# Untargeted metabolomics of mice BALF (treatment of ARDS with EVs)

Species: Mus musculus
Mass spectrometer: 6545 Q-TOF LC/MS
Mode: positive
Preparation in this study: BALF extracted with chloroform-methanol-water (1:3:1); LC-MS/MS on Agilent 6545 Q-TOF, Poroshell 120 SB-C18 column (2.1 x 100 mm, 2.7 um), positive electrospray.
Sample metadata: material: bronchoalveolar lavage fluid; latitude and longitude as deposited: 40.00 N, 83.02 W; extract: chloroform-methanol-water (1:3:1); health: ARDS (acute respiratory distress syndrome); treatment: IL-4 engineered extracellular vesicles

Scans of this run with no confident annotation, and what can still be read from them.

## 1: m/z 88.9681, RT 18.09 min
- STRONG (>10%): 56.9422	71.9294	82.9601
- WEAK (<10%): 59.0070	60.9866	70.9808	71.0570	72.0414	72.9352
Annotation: Likely inorganic or metal-containing ion.

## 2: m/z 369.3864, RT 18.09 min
- STRONG (>10%): 130.1588 [C8H20N+]	214.2532 [C14H32N+]	369.3864 [C23H49N2O+ precursor]
- WEAK (<10%): 57.0683	71.0847	85.1019 [C6H13+]	89.0623	95.0864 [C7H11+]	109.0999	173.1639	175.1450	201.1681	257.2266	326.0336
Annotation: Best ion formula, uncertain: C23H49N2O+. This scan alone may not settle the call.

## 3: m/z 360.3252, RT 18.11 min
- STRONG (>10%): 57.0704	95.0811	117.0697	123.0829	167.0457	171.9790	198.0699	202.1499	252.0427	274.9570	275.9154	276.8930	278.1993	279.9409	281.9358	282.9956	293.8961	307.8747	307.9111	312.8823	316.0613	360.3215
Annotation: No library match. Formula: undetermined.

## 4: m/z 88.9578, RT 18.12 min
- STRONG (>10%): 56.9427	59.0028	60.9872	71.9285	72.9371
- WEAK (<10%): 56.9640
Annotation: Likely inorganic or metal-containing ion.

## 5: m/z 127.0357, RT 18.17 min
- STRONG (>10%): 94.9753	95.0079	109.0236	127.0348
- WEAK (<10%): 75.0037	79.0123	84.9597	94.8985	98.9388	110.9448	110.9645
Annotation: Likely magnesium adduct ion: MgC3H7N2O2+. This scan alone may not settle the call.

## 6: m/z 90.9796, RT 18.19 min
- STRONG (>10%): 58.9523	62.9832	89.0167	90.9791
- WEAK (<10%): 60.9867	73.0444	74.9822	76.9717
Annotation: Likely inorganic or metal-containing ion.

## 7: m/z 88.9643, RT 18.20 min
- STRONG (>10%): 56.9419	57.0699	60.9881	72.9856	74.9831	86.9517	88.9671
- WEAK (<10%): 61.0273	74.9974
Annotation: Likely inorganic or metal-containing ion.

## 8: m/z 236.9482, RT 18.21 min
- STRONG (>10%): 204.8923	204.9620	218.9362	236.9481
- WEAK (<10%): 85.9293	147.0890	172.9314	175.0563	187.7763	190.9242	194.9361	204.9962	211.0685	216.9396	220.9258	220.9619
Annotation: Likely inorganic or metal-containing ion.
